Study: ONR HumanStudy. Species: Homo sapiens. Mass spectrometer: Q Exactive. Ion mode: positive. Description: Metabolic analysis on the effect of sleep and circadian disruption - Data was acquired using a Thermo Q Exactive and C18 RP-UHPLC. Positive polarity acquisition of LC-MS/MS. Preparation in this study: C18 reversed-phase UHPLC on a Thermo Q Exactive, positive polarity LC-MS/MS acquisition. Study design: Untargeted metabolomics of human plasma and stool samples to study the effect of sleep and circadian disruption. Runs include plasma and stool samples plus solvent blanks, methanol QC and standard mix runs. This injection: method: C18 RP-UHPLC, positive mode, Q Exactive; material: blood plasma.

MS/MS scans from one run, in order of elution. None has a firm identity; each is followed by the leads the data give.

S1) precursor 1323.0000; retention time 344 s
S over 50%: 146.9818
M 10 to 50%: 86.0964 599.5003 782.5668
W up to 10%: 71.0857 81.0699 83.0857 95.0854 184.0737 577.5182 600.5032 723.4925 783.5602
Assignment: Small ions: 95.0854 C7H11+, 86.0964 C5H12N+, 71.0857 C5H11+.

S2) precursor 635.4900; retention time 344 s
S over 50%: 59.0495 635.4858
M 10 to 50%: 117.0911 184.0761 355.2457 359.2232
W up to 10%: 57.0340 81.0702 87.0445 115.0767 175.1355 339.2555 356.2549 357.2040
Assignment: Small ions: 87.0445 C4H7O2+, 81.0702 C6H9+, 59.0495 C3H7O+, 57.0340 C3H5O+.

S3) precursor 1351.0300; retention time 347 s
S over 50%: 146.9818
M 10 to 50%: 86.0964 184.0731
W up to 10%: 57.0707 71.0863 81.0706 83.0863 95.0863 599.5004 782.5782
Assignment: Small ions: 95.0863 C7H11+, 86.0964 C5H12N+, 81.0706 C6H9+, 57.0707 C4H9+.
